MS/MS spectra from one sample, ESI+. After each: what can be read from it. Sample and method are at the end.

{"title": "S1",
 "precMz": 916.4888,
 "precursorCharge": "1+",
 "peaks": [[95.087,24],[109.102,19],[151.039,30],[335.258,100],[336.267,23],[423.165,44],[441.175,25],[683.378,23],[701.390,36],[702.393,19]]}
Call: Tentative composition C45H74NO18+. It comes off at 5.2 min.
Annotated peaks: 702.393 = C31H60NO16+; 441.175 = C31H23NO2+•; 423.165 = C21H27O9+; 336.267 = C21H36O3+•; 335.258 = C21H35O3+; 151.039 = C8H7O3+; 109.102 = C8H13+

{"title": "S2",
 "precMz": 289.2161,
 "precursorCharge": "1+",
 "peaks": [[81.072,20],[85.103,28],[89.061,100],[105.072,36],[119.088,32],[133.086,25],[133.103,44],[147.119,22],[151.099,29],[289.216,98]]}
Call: Ion formula C19H29O2+; adduct and structure open. This scan alone may not settle the call. Much of the strong signal is not assigned to this ion. It comes off at 5.3 min.

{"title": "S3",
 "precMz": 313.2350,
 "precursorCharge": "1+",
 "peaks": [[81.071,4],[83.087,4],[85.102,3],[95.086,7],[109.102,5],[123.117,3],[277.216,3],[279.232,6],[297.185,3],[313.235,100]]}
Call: Fragments with one fitting formula: 109.102 C8H13+, 95.086 C7H11+, 85.102 C6H13+, 81.071 C6H9+. It comes off at 5.3 min.

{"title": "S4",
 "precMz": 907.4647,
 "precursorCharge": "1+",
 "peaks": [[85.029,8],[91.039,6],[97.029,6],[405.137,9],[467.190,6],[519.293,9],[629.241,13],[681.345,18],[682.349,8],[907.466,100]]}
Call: Ion C45H72NaO17+, likely [M+Na]+ of C45H72O17; structure open. It comes off at 5.3 min.
Annotated peaks: 907.466 = C45H72NaO17+ precursor; 681.345 = C33H54NaO13+; 629.241 = C27H42NaO15+; 519.293 = C27H44NaO8+; 467.190 = C21H32NaO10+; 405.137 = C15H26NaO11+; 97.029 = C5H5O2+; 91.039 = C3H7O3+; 85.029 = C4H5O2+

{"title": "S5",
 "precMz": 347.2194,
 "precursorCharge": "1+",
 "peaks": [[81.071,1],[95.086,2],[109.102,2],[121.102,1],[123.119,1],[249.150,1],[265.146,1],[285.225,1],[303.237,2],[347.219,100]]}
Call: Ion C19H32NaO4+, likely [M+Na]+ of C19H32O4; structure open. It comes off at 5.3 min.

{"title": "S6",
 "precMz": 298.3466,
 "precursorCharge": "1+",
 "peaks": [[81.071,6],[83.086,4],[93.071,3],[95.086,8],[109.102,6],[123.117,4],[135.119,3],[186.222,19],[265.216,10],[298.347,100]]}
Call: Tentative composition C20H44N+. It comes off at 5.3 min.

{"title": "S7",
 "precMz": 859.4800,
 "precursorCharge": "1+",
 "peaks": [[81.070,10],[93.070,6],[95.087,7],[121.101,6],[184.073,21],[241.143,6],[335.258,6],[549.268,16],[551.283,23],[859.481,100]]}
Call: Fragments with one fitting formula: 121.101 C9H13+, 93.070 C7H9+, 81.070 C6H9+. It comes off at 5.3 min.

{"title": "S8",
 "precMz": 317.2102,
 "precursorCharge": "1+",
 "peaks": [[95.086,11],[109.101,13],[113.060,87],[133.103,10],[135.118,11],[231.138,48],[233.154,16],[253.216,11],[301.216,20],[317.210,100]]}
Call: Tentative composition C18H30NaO3+. This scan alone may not settle the call. It comes off at 5.3 min.

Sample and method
Species: Zea mays
MS platform: Q-Exactive
Health: healthy
Method: Q-Exactive LC-MS/MS
Dataset: 3D-Maize I
